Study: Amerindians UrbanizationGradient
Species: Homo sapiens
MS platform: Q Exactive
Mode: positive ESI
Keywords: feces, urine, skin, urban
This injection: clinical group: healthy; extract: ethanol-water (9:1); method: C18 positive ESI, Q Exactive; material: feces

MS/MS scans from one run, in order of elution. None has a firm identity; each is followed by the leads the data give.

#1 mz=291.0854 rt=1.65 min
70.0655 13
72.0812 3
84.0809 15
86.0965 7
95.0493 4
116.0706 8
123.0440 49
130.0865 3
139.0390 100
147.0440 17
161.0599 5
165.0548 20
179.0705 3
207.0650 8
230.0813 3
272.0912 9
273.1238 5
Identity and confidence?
By mass alone: 116.0706 C5H10NO2+, 86.0965 C5H12N+, 84.0809 C5H10N+, 70.0655 C4H8N+. Often a marker: 84.0809 (lysine or pipecolate immonium); isomers are possible.

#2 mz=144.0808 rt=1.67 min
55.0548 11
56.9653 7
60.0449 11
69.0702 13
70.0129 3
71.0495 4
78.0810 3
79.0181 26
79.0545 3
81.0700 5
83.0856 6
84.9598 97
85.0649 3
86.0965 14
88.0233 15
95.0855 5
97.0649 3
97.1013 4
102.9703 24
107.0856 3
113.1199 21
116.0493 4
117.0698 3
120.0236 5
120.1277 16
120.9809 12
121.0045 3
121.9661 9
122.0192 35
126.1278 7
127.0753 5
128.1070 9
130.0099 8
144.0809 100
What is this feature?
Ion formula probably C10H10N+. A better scan would help confirm this. Much of the strong signal is not assigned to this ion.

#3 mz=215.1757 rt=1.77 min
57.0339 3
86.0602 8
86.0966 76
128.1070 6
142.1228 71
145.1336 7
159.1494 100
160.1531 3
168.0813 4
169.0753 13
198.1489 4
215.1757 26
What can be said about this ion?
Main product ions: 159.1494 C8H19N2O+, 142.1228 C8H16NO+, 86.0966 C5H12N+, 86.0602 C4H8NO+. Likely N-[5-(propanoylamino)pentyl]propanamide, CCC(=O)NCCCCCNC(=O)CC (C11H22N2O2, [M+H]+). Estimated probability 0.74.
Ranked candidates for C11H22N2O2 [M+H]+: N-[5-(propanoylamino)pentyl]propanamide, CCC(=O)NCCCCCNC(=O)CC 0.74; something else 0.26

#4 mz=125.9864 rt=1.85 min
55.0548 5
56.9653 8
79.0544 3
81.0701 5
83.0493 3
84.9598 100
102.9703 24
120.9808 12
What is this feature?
Probably not a sample metabolite as such: calcium adduct ion, CaC3H4NO2+. Estimated probability 0.65.

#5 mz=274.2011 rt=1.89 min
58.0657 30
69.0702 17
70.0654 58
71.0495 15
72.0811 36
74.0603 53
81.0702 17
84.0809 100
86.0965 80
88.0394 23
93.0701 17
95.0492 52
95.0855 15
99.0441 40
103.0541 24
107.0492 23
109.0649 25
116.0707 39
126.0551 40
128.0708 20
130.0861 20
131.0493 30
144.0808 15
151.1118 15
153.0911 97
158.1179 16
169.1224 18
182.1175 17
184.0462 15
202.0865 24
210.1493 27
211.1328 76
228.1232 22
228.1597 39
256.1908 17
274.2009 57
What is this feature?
Assigned ions: 211.1328 C12H19O3+, 95.0492 C6H7O+, 86.0965 C5H12N+, 84.0809 C5H10N+, 74.0603 C3H8NO+, 70.0654 C4H8N+. Likely formula C14H27NO4 ([M+H]+, ion C14H28NO4+). Estimated probability 0.76.
Ranked candidates for C14H27NO4 [M+H]+: ethyl 3-[butyl-(3-ethoxy-3-oxopropyl)amino]propanoate, CCCCN(CCC(=O)OCC)CCC(=O)OCC 0.08; CCOC(=O)C(C)(CCOCC1CCCCO1)NC 0.06; something else 0.86

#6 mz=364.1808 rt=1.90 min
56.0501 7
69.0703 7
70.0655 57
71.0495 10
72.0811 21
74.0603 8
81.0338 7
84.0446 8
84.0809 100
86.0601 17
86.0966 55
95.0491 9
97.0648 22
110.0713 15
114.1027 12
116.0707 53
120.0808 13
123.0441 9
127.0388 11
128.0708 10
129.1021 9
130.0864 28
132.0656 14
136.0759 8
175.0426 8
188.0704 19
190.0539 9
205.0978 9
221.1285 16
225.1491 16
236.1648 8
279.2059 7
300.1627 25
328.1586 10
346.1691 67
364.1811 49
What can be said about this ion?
Main product ions: 346.1691 C16H28NO5S+, 84.0809 C5H10N+. Ion formula probably C16H30NO6S+. Estimated probability 0.50.

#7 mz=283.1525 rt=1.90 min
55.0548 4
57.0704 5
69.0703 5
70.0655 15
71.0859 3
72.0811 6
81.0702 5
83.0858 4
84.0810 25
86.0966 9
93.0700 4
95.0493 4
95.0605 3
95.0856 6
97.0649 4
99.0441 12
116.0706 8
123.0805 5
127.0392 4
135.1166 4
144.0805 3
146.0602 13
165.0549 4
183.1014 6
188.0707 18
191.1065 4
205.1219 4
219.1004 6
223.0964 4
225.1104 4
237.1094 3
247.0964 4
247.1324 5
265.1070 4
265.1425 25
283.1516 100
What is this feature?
Tentative formulas, best first: C14H20N4NaO+ 0.08. Precursor loses H2O to 265.1425, 2 H2O to 247.1324. By mass alone: 116.0706 C5H10NO2+, 86.0966 C5H12N+, 84.0810 C5H10N+, 72.0811 C4H10N+, 70.0655 C4H8N+. Often a marker: 86.0966 (leucine or isoleucine immonium), 84.0810 (lysine or pipecolate immonium), 70.0655 (proline immonium); isomers are possible.

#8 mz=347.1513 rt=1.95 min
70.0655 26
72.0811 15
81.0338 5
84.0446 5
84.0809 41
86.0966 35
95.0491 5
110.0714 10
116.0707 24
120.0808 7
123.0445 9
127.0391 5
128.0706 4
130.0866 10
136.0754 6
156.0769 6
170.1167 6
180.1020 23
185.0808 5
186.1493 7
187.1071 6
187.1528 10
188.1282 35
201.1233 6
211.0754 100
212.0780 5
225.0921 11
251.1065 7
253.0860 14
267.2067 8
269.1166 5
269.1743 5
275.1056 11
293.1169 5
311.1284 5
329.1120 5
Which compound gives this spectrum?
By mass alone: 116.0707 C5H10NO2+, 86.0966 C5H12N+, 84.0809 C5H10N+, 72.0811 C4H10N+, 70.0655 C4H8N+. Often a marker: 86.0966 (leucine or isoleucine immonium), 84.0809 (lysine or pipecolate immonium), 70.0655 (proline immonium); isomers are possible.

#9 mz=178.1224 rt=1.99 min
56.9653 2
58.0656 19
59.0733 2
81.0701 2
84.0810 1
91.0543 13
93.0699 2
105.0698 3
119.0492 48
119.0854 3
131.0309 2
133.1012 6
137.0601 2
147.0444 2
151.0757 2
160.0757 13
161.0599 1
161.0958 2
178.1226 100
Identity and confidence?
Peaks explained: 119.0492 C8H7O+, 91.0543 C7H7+, 58.0656 C3H8N+. Likely formula C11H16NO ([M]+, ion C11H16NO+). Estimated probability 0.75.
Ranked candidates for C11H16NO [M]+: (2-formylphenyl)methyl-trimethylazanium, C[N+](C)(C)Cc1ccccc1C=O 0.19; (3-formylphenyl)methyl-trimethylazanium, C[N+](C)(C)Cc1cccc(C=O)c1 0.05; trimethyl(phenacyl)azanium, C[N+](C)(C)CC(=O)c1ccccc1 0.03; something else 0.73

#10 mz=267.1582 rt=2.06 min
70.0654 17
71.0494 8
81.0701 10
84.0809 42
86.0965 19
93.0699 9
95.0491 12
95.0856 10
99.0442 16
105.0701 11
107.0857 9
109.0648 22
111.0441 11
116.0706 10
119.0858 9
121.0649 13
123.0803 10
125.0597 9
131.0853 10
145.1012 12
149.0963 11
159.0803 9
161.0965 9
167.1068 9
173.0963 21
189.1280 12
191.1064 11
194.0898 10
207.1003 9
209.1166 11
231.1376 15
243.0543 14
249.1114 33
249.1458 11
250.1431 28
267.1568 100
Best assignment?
Precursor loses 2 H2O to 231.1376. By mass alone: 145.1012 C11H13+, 105.0701 C8H9+, 86.0965 C5H12N+, 84.0809 C5H10N+, 70.0654 C4H8N+. Often a marker: 86.0965 (leucine or isoleucine immonium), 84.0809 (lysine or pipecolate immonium), 70.0654 (proline immonium); isomers are possible.

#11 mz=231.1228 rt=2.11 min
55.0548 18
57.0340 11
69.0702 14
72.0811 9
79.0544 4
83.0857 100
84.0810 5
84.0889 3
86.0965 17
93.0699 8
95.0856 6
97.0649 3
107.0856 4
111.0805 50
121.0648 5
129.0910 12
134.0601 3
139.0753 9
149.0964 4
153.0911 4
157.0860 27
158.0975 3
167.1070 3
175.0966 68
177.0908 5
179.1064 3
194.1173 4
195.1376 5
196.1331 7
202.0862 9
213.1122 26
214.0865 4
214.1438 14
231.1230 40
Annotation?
Precursor loses H2O to 213.1122, C6H10O5 to 69.0702. By mass alone: 86.0965 C5H12N+, 83.0857 C6H11+, 69.0702 C5H9+, 57.0340 C3H5O+, 55.0548 C4H7+.

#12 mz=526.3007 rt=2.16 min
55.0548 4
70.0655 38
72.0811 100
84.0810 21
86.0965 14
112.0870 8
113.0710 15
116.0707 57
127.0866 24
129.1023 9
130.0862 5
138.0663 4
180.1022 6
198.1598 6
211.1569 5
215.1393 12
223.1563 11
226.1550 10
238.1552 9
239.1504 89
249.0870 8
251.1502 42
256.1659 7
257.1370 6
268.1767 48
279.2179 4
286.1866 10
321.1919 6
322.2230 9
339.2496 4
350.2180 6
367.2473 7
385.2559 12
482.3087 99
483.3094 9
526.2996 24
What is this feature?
By mass alone: 116.0707 C5H10NO2+, 113.0710 C5H9N2O+, 84.0810 C5H10N+, 72.0811 C4H10N+, 70.0655 C4H8N+. Often a marker: 84.0810 (lysine or pipecolate immonium), 70.0655 (proline immonium); isomers are possible.

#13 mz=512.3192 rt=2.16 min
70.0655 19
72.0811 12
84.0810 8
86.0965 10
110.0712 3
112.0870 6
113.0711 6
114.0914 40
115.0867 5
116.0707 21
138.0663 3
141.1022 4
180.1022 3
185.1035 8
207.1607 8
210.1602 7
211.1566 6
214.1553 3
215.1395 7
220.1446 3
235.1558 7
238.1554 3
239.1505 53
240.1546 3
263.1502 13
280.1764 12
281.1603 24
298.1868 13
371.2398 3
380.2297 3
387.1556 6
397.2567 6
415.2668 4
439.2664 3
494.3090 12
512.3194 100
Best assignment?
Fragment formulas: 281.1603 C13H21N4O3+, 116.0707 C5H10NO2+, 114.0914 C6H12NO+, 70.0655 C4H8N+. Likely formula C23H41N7O6 ([M+H]+, ion C23H42N7O6+). Estimated probability 0.76.

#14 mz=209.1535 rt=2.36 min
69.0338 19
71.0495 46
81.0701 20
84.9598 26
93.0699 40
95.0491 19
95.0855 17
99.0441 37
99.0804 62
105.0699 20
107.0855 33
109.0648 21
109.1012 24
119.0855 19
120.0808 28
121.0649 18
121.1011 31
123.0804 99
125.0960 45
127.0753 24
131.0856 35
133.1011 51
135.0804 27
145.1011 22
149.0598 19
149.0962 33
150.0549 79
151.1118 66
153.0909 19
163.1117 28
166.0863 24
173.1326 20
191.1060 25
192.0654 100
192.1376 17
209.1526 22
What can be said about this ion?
Precursor loses 2 H2O to 173.1326, C2H6O to 163.1117, C4H8 to 153.0909. By mass alone: 109.1012 C8H13+, 107.0855 C8H11+, 105.0699 C8H9+, 93.0699 C7H9+, 81.0701 C6H9+.

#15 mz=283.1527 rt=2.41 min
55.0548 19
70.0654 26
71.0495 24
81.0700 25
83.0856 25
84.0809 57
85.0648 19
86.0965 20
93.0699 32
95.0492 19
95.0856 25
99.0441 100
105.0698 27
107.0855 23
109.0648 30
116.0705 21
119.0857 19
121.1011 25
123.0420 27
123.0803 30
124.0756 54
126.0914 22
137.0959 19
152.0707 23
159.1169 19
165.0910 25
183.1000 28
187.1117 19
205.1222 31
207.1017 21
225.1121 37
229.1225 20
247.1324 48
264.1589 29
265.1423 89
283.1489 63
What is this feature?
Precursor loses H2O to 265.1423, 2 H2O to 247.1324, 3 H2O to 229.1225, C6H10O4 to 137.0959. By mass alone: 105.0698 C8H9+, 93.0699 C7H9+, 84.0809 C5H10N+, 81.0700 C6H9+, 70.0654 C4H8N+. Often a marker: 84.0809 (lysine or pipecolate immonium), 70.0654 (proline immonium); isomers are possible.

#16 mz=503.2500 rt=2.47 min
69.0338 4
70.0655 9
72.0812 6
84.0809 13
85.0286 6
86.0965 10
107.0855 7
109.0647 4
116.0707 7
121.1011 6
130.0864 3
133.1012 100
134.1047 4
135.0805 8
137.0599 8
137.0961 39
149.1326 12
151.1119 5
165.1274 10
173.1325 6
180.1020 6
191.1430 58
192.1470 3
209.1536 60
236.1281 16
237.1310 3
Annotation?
By mass alone: 149.1326 C11H17+, 116.0707 C5H10NO2+, 86.0965 C5H12N+, 84.0809 C5H10N+, 70.0655 C4H8N+.
